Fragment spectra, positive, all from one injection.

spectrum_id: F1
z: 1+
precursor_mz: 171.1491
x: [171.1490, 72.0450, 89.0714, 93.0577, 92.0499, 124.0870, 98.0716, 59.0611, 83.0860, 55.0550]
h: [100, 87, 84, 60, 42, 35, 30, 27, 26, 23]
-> C9H19N2O+; most likely C9H18N2O as [M+H]+. No structure assigned. Confidence 0.76. Eluted at 329 s.
Annotated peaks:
- 55.0550 C4H7+
- 59.0611 C2H7N2+
- 72.0450 C3H6NO+ (C6H13N lost)
- 83.0860 C6H11+ (C3H8N2O lost)
- 89.0714 C3H9N2O+ (C6H10 lost)
- 92.0499 C6H6N+ (C3H13NO lost)
- 93.0577 C6H7N+•
- 171.1490 C9H19N2O+ precursor

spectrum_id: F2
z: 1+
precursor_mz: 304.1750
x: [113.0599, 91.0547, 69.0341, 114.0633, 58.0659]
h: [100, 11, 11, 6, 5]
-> [M+NH4]+ of C14H22O6, probably C=C(C)C(=O)OCCOCCOCCOC(=O)C(=C)C. Confidence 0.75. Eluted at 329 s.
Annotated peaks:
- 69.0341 C4H5O+ (*C(=O)C(=C)C)
- 91.0547 C7H7+
- 113.0599 C6H9O2+ (*CCOC(=O)C(=C)C)
Structure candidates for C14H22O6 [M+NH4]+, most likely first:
- C=C(C)C(=O)OCCOCCOCCOC(=O)C(=C)C, p=75%
- none of these, p=25%

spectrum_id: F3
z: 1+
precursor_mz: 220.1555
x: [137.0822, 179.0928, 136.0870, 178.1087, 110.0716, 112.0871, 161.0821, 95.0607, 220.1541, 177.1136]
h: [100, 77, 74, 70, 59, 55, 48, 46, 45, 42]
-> Tentative composition C11H18N5+. Confidence 0.52. Eluted at 329 s.
Annotated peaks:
- 95.0607 C5H7N2+
- 110.0716 C5H8N3+
- 112.0871 C5H10N3+
- 136.0870 C7H10N3+ (C4H8N2 lost)
- 137.0822 C6H9N4+ (C5H9N lost)
- 161.0821 C8H9N4+ (C3H9N lost)
- 178.1087 C8H12N5+ (C3H6 lost)
- 220.1541 C11H18N5+ precursor

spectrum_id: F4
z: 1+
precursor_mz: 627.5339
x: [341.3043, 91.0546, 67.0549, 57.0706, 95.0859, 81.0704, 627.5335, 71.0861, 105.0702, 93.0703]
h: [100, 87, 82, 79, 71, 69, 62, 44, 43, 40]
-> Tentative composition C41H71O4+. Confidence 0.51. Eluted at 330 s.
Annotated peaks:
- 57.0706 C4H9+
- 67.0549 C5H7+
- 71.0861 C5H11+
- 81.0704 C6H9+
- 91.0546 C7H7+
- 93.0703 C7H9+
- 95.0859 C7H11+
- 105.0702 C8H9+
- 627.5335 C41H71O4+ precursor

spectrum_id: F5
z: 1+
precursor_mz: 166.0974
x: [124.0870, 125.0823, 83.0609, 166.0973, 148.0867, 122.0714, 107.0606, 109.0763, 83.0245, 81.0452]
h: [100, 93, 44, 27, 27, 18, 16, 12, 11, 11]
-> C8H12N3O+; most likely C8H11N3O as [M+H]+. No structure assigned. Confidence 0.86. Eluted at 330 s.
Annotated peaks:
- 81.0452 C4H5N2+ (C4H7NO lost)
- 83.0245 C3H3N2O+ (C5H9N lost)
- 83.0609 C4H7N2+ (C4H5NO lost)
- 107.0606 C6H7N2+ (C2H5NO lost)
- 109.0763 C6H9N2+ (C2H3NO lost)
- 122.0714 C6H8N3+ (C2H4O lost)
- 124.0870 C6H10N3+ (C2H2O lost)
- 148.0867 C8H10N3+ (H2O lost)
- 166.0973 C8H12N3O+ precursor
Structure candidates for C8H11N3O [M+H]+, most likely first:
- N-(2,5-dimethylpyrimidin-4-yl)acetamide, CC(=O)Nc1nc(C)ncc1C (in silico), p=9%
- CC(=O)Nc1cnc(C)nc1C (in silico), p=4%
- CC(=O)Nc1nc(C)cnc1C (in silico), p=4%
- none of these, p=83%

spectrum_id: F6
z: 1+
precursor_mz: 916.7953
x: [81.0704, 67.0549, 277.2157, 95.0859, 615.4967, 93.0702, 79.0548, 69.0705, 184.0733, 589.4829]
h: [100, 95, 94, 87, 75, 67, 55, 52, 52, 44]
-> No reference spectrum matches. No confident formula. By mass alone: 95.0859 C7H11+, 93.0702 C7H9+, 81.0704 C6H9+, 79.0548 C6H7+, 69.0705 C5H9+, 67.0549 C5H7+. Eluted at 330 s.

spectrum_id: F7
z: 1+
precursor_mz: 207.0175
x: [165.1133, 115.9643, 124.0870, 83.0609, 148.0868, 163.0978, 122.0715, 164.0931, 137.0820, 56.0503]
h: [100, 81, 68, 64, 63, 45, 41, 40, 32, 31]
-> Reads as inorganic or metal-containing ion. This scan alone may not settle the call. Confidence 0.78. Eluted at 330 s.

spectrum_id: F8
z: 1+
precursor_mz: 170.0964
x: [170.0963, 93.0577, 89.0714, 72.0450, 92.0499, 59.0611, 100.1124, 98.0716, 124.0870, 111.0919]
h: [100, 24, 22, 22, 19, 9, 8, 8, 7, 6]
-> Ion formula C12H12N+; adduct and structure open. Eluted at 331 s.

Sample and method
Instrument: Q Exactive
This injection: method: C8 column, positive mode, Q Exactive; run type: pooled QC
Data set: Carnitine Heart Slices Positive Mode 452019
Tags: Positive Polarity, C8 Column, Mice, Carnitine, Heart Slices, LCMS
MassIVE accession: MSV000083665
